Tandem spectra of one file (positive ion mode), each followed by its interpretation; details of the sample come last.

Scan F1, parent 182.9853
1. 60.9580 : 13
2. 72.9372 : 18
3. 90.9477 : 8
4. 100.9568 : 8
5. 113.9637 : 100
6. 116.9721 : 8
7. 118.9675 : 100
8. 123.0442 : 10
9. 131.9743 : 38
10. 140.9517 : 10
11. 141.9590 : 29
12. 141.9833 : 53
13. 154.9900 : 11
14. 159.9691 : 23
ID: Reads as inorganic or metal-containing ion. Observed at 4.0 min.

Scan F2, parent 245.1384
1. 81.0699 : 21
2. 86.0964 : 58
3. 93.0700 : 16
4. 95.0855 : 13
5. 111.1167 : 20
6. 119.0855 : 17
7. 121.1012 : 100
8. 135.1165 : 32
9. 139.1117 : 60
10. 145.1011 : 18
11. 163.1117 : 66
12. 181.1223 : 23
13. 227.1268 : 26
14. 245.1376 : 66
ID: Mass differences fit H2O to 227.1268, CH2O2 + H2O to 181.1223. Fragments with one fitting formula: 139.1117 C9H15O+, 135.1165 C10H15+, 121.1012 C9H13+, 111.1167 C8H15+, 95.0855 C7H11+, 93.0700 C7H9+, 86.0964 C5H12N+, 81.0699 C6H9+. Commonly read as 86.0964 (leucine or isoleucine immonium), though other structures fit. No formula scored well. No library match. Observed at 4.0 min.

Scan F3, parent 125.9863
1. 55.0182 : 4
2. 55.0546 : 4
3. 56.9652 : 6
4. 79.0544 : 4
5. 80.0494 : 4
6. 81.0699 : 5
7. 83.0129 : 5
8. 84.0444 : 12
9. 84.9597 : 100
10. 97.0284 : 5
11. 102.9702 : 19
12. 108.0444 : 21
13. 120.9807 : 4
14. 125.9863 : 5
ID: Reads as calcium adduct ion (CaC3H4NO2+). Observed at 3.9 min.

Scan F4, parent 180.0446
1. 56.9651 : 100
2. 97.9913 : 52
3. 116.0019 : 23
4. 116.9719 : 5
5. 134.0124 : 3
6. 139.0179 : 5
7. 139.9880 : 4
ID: Reads as calcium adduct ion (CaC6H10N3O+). Observed at 4.0 min.

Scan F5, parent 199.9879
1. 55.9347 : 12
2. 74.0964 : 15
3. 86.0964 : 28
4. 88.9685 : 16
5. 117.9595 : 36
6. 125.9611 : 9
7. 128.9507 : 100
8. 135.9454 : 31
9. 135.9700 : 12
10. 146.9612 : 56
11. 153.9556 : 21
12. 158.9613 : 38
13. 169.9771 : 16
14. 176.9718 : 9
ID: Reads as inorganic or metal-containing ion. Observed at 3.7 min.

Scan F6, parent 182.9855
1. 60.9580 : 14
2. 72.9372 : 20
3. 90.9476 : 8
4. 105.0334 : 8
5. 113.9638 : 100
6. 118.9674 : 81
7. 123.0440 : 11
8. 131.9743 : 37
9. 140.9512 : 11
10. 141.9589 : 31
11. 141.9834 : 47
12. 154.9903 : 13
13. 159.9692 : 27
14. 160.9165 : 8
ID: Reads as inorganic or metal-containing ion. Observed at 3.7 min.

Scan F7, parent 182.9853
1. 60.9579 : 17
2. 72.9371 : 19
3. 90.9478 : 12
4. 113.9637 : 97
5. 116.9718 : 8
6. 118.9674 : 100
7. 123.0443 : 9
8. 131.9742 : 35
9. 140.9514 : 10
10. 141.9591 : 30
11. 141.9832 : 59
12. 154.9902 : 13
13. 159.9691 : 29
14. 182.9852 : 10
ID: Reads as inorganic or metal-containing ion. Observed at 4.1 min.

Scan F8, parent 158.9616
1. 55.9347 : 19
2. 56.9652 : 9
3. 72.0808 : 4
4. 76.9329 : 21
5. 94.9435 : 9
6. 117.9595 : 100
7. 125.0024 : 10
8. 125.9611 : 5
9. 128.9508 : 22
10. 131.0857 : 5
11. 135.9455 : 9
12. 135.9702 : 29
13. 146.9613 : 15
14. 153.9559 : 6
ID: Reads as inorganic or metal-containing ion. Observed at 3.8 min.

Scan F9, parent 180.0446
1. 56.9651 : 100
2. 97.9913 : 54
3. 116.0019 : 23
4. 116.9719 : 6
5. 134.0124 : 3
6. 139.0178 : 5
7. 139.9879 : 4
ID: Reads as calcium adduct ion (CaC6H10N3O+). Observed at 3.8 min.

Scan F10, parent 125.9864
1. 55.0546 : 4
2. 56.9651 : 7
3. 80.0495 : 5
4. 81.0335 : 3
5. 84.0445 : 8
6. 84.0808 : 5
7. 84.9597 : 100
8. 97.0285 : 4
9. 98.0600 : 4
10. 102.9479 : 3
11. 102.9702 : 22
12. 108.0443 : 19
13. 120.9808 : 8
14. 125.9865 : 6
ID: Reads as calcium adduct ion (CaC3H4NO2+). Observed at 3.7 min.

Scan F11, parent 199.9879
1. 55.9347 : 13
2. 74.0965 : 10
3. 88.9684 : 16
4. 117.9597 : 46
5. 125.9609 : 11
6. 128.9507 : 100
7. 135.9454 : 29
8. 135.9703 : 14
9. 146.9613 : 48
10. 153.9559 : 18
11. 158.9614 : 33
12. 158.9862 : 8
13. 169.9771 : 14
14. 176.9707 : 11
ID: Reads as inorganic or metal-containing ion. Observed at 4.1 min.

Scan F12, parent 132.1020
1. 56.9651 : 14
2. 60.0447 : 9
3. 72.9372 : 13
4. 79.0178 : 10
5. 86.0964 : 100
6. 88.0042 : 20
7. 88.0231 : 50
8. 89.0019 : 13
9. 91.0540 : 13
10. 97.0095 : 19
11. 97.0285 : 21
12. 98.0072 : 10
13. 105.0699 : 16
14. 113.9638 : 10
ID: C6H14NO2+; most likely C6H13NO2 as [M+H]+. No structure assigned. Much of the strong signal is not assigned to this ion. Observed at 3.9 min.

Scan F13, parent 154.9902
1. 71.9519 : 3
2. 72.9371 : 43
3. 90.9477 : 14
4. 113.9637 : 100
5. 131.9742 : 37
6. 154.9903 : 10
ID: Reads as inorganic or metal-containing ion. Observed at 3.8 min.

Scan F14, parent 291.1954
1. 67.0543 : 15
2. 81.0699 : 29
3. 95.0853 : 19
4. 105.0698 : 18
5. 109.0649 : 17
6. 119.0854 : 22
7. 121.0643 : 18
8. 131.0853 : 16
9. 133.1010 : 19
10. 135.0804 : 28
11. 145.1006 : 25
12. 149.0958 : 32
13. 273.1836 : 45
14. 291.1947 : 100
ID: Ion formula C18H27O3+; adduct and structure open. Observed at 4.1 min.
Peaks: 291.1947 C18H27O3+ precursor; 149.0958 C10H13O+; 145.1006 C11H13+; 135.0804 C9H11O+; 133.1010 C10H13+; 131.0853 C10H11+; 121.0643 C8H9O+; 119.0854 C9H11+; 109.0649 C7H9O+; 105.0698 C8H9+; 95.0853 C7H11+; 81.0699 C6H9+; 67.0543 C5H7+

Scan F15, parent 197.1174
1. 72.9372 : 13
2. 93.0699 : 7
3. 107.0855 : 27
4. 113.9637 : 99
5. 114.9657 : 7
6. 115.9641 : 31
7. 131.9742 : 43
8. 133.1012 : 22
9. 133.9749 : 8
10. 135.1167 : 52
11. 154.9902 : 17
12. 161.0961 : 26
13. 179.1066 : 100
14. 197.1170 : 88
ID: Tentatively Loliolide, CC1(C)CC(O)CC2(C)OC(=O)C=C12 (C11H16O3, [M+H]+). Observed at 3.7 min.
Candidates for C11H16O3 [M+H]+, with the chance of each: 69% Loliolide, CC1(C)CC(O)CC2(C)OC(=O)C=C12; 4% 8-hydroxy-5,5-dimethyl-4-oxatricyclo[5.2.1.02,6]decan-3-one, CC1(C)OC(=O)C2C3CC(O)C(C3)C21; 27% other
Peaks: 197.1170 C11H17O3+ precursor; 179.1066 C11H15O2+; 161.0961 C11H13O+; 135.1167 C10H15+; 133.1012 C10H13+; 107.0855 C8H11+; 93.0699 C7H9+

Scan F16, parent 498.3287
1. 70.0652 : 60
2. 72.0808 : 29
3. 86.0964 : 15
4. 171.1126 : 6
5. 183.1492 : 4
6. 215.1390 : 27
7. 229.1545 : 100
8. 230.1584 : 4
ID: Tentatively CCC(C)C(N)C(=O)NC(C(=O)N1CCCC1C(=O)NC(C(=O)NC(C)C(=O)O)C(C)C)C(C)C or a related isomer (C24H43N5O6, [M+H]+). Class: Polypeptides. Observed at 3.6 min.
Peaks: 229.1545 C11H21N2O3+; 215.1390 C10H19N2O3+; 183.1492 C10H19N2O+; 171.1126 C8H15N2O2+; 86.0964 C5H12N+; 72.0808 C4H10N+; 70.0652 C4H8N+

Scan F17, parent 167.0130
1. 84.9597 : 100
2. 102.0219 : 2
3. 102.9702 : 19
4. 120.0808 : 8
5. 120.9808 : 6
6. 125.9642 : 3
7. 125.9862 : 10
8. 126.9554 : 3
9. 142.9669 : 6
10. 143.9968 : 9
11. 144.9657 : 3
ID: Reads as inorganic or metal-containing ion. Observed at 3.9 min.

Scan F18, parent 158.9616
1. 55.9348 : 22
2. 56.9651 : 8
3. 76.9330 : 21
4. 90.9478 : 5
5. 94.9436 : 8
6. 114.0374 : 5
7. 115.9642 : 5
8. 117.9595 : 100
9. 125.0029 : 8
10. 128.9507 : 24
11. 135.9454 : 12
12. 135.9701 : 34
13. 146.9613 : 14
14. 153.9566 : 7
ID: Reads as inorganic or metal-containing ion. Observed at 3.7 min.

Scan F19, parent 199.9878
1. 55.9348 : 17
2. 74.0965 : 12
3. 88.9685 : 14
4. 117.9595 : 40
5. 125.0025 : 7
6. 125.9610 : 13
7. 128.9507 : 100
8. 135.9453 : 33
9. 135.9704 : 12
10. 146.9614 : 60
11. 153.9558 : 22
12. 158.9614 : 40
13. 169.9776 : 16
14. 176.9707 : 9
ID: Reads as inorganic or metal-containing ion. Observed at 3.8 min.

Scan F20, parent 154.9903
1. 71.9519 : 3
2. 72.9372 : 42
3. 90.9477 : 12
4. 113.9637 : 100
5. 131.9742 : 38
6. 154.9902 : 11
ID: Reads as inorganic or metal-containing ion. Observed at 4.1 min.

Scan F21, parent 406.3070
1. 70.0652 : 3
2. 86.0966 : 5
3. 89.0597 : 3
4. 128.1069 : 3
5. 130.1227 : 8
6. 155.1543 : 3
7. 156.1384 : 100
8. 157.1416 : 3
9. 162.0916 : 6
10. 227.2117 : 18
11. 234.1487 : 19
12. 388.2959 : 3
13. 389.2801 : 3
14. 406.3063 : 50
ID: Tentative composition C23H40N3O3+. Observed at 3.7 min.
Peaks: 406.3063 C23H40N3O3+ precursor; 234.1487 C14H20NO2+; 227.2117 C13H27N2O+; 162.0916 C10H12NO+; 156.1384 C9H18NO+; 130.1227 C7H16NO+; 86.0966 C5H12N+

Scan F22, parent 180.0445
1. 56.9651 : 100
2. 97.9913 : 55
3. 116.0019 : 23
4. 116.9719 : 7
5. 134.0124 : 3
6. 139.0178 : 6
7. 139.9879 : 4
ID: Reads as calcium adduct ion (CaC6H10N3O+). Observed at 4.1 min.

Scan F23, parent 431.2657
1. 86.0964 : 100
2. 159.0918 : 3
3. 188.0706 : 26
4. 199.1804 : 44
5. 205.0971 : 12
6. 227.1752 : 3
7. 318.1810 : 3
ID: C23H35N4O4+; most likely C23H34N4O4 as [M+H]+. No structure assigned. Class: Polypeptides. Observed at 3.7 min.
Candidates for C23H34N4O4 [M+H]+, with the chance of each: 17% CC(C)CC(N)C(=O)NC(CC(C)C)C(=O)NC(Cc1c[nH]c2ccccc12)C(=O)O; 12% CCC(C)C(N)C(=O)NC(CC(C)C)C(=O)NC(Cc1c[nH]c2ccccc12)C(=O)O; 10% CCC(C)C(NC(=O)C(N)CC(C)C)C(=O)NC(Cc1c[nH]c2ccccc12)C(=O)O; 8% CCC(C)C(N)C(=O)NC(C(=O)NC(Cc1c[nH]c2ccccc12)C(=O)O)C(C)CC; 53% other
Peaks: 205.0971 C11H13N2O2+; 199.1804 C11H23N2O+; 188.0706 C11H10NO2+; 86.0964 C5H12N+

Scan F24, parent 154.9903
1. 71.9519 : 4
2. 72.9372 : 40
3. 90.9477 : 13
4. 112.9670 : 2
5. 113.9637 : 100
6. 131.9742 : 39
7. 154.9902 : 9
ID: Reads as inorganic or metal-containing ion. Observed at 4.0 min.

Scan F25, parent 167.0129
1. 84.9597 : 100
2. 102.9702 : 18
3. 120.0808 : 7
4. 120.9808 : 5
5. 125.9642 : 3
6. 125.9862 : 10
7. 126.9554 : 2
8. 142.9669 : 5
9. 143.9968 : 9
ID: Reads as inorganic or metal-containing ion. Observed at 4.0 min.

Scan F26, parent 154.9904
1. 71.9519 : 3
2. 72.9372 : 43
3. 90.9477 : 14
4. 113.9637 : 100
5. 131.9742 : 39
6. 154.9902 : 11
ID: Reads as inorganic or metal-containing ion. Observed at 3.9 min.

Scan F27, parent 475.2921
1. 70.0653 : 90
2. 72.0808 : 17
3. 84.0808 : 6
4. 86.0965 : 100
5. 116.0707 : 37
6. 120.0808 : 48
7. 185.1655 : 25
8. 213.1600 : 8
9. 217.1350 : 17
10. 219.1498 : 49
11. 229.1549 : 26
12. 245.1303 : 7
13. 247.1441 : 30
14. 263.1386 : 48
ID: C25H39N4O5+; most likely C25H38N4O5 as [M+H]+. No structure assigned. Class: Polypeptides. This scan alone may not settle the call. Observed at 3.7 min.
Candidates for C25H38N4O5 [M+H]+, with the chance of each: 11% CCC(C)C(NC(=O)C1CCCN1C(=O)C(Cc1ccccc1)NC(=O)C(N)C(C)C)C(=O)O (in silico); 4% CC(C)CC(NC(=O)C1CCCN1C(=O)C(Cc1ccccc1)NC(=O)C(N)C(C)C)C(=O)O (in silico); 85% other
Peaks: 263.1386 C14H19N2O3+; 247.1441 C14H19N2O2+; 229.1549 C11H21N2O3+; 219.1498 C13H19N2O+; 213.1600 C11H21N2O2+; 185.1655 C10H21N2O+; 120.0808 C8H10N+; 116.0707 C5H10NO2+; 86.0965 C5H12N+; 84.0808 C5H10N+; 72.0808 C4H10N+; 70.0653 C4H8N+

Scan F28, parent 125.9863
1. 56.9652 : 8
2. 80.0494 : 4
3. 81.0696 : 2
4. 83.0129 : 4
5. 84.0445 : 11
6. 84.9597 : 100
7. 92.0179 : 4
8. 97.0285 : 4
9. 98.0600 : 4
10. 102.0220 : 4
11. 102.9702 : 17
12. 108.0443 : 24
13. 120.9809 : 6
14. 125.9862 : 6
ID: Reads as calcium adduct ion (CaC3H4NO2+). Observed at 4.0 min.

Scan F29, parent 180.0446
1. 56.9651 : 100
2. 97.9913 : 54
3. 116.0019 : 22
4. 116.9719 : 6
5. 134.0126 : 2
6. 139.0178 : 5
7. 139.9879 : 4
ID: Reads as calcium adduct ion (CaC6H10N3O+). Observed at 3.7 min.

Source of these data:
Study organism: Mammalia
MS platform: Q Exactive
Sample metadata: method: LC-MS/MS, Q Exactive, DDA; extract: 50% methanol; material: in vitro digested food
Dataset: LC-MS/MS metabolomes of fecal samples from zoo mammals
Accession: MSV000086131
